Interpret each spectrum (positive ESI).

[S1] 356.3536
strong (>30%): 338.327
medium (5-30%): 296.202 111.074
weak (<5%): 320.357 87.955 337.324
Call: Best ion formula, uncertain: C22H46NO2+. Some main peaks are unassigned, so the spectrum may be mixed. RT 1117 s.

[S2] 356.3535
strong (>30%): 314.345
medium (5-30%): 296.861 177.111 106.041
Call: Best ion formula, uncertain: C22H46NO2+. RT 1155 s.

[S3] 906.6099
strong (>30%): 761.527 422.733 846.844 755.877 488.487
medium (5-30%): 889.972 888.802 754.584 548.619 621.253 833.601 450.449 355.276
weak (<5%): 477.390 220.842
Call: Best ion formula, uncertain: C47H89NO13P+. This ion alone may not settle the call. RT 1117 s.

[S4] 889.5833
strong (>30%): 629.606 [C46H77+] 282.980
medium (5-30%): 605.452 606.954 283.982 871.513 827.312 601.554 285.084 628.685 491.312 648.483 341.328 725.427 [C35H66O13P+ (loss of C12H20)] 621.529 627.827 870.612
weak (<5%): 634.165 833.736 607.712 578.549 831.665
Call: Best ion formula, uncertain: C47H86O13P+. This scan alone may not settle the call. RT 1119 s.

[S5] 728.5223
strong (>30%): 146.983 [C2H5NaO4P+] 523.475 [C33H63O4+] 545.453
medium (5-30%): 544.500 669.444 668.493 543.497
weak (<5%): 728.523 [precursor]
Call: Likely formula C38H76NO8P ([M+Na]+, ion C38H76NNaO8P+). Likely class: Glycerophospholipids. RT 1109 s.

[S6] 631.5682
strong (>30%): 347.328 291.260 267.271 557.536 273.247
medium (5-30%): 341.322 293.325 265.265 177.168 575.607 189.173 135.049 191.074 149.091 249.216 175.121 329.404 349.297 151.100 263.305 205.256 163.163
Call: Best ion formula, uncertain: C41H75O4+. Some main peaks are unassigned, so the spectrum may be mixed. RT 1155 s.

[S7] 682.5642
strong (>30%): 264.270 [C18H34N+]
medium (5-30%): 252.270 [C17H34N+] 282.280 [C18H36NO+]
weak (<5%): 504.516
Call: Likely the lipid HexCer 34:1;O2 (C40H77NO8, [M+H-H2O]+). RT 1151 s.

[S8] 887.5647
strong (>30%): 283.045 627.612 [C43H79O2+] 605.633
medium (5-30%): 645.643
Call: Likely formula C45H85O13P ([M+Na]+, ion C45H85NaO13P+). This scan alone may not settle the call. RT 1139 s.

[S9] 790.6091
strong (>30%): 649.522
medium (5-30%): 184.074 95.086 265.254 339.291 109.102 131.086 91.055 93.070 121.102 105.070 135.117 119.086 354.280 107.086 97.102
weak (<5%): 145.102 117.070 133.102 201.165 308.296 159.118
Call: Fragments with one fitting formula: 135.117 C10H15+, 131.086 C10H11+, 121.102 C9H13+, 119.086 C9H11+, 109.102 C8H13+, 107.086 C8H11+, 105.070 C8H9+, 97.102 C7H13+, 95.086 C7H11+, 93.070 C7H9+, 91.055 C7H7+. RT 1135 s.

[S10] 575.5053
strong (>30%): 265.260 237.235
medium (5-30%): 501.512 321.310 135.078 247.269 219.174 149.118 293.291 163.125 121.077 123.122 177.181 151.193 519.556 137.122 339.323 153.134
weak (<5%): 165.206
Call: Best ion formula, uncertain: C37H67O4+. This scan alone may not settle the call. Some main peaks are unassigned, so the spectrum may be mixed. RT 1156 s.

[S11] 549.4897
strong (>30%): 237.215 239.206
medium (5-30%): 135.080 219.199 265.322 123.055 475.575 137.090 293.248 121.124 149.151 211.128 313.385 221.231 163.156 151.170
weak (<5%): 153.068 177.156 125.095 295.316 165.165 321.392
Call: The ion is C35H65O4+. This scan alone may not settle the call. Some main peaks are unassigned, so the spectrum may be mixed. RT 1147 s.

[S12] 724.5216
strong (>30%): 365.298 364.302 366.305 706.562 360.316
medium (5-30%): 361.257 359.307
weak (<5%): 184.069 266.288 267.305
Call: Best ion formula, uncertain: C41H73NO7P+. The selected precursor is its M+2 isotope peak. RT 1146 s.

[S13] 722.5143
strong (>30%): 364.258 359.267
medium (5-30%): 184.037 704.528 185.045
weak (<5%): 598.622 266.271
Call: The ion is C41H73NO7P+. This scan alone may not settle the call. RT 1140 s.

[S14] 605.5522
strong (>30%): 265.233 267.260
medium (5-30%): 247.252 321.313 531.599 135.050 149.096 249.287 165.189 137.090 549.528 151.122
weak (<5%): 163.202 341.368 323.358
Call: Best ion formula, uncertain: C39H73O4+. This scan alone may not settle the call. Some main peaks are unassigned, so the spectrum may be mixed. RT 1140 s.

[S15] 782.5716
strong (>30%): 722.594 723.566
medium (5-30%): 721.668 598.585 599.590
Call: Best ion formula, uncertain: C44H81NO8P+. This scan alone may not settle the call. RT 1130 s.

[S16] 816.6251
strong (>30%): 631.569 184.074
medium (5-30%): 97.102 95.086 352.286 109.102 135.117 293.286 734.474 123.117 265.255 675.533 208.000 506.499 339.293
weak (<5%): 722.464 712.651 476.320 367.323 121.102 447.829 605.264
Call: Fragments with one fitting formula: 135.117 C10H15+, 123.117 C9H15+, 109.102 C8H13+, 97.102 C7H13+, 95.086 C7H11+. RT 1145 s.

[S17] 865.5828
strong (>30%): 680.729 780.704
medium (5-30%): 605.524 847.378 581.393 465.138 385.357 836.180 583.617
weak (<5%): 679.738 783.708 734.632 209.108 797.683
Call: Best ion formula, uncertain: C45H86O13P+. This ion alone may not settle the call. Some main peaks are unassigned, so the spectrum may be mixed. RT 1132 s.

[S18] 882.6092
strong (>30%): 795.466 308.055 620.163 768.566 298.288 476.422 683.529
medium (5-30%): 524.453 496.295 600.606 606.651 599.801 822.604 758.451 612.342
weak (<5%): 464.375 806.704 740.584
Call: Best ion formula, uncertain: C45H89NO13P+. This ion alone may not settle the call. RT 1127 s.

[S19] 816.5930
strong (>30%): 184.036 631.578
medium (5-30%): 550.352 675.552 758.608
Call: Best ion formula, uncertain: C48H83NO7P+. This scan alone may not settle the call. RT 1166 s.

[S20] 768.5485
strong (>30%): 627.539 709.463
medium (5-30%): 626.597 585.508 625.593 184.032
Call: Likely the lipid PE 38:5 (C43H76NO8P, [M+H]+). The selected precursor is its M+2 isotope peak. RT 1169 s.

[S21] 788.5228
strong (>30%): 647.505 164.009 [C2H8NNaO4P+]
medium (5-30%): 745.482 [C41H71NaO8P+ (loss of C2H5N)] 625.523 [C41H69O4+ (loss of C2H7NNaO4P)] 120.967 788.523 [precursor] 184.074 339.291 [C21H39O3+]
weak (<5%): 463.224 665.515
Call: Best ion formula, uncertain: C43H76NNaO8P+. RT 1170 s.

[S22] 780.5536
strong (>30%): 597.488 146.982 [C2H5NaO4P+] 721.481 [C39H71NaO8P+ (loss of C3H9N)] 575.506 [C37H67O4+] 780.555 [precursor]
Call: Likely formula C42H80NO8P ([M+Na]+, ion C42H80NNaO8P+). Likely class: Glycerophospholipids. RT 1131 s.

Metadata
Source: Homo sapiens
Mass spectrometer: LTQ Orbitrap Velos
Study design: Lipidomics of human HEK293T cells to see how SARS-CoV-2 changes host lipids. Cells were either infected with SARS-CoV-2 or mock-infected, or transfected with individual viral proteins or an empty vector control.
Sample metadata: material: cells; strain: HEK293T; time: 48 h; treatment: viral protein NSP7 plasmid
Project: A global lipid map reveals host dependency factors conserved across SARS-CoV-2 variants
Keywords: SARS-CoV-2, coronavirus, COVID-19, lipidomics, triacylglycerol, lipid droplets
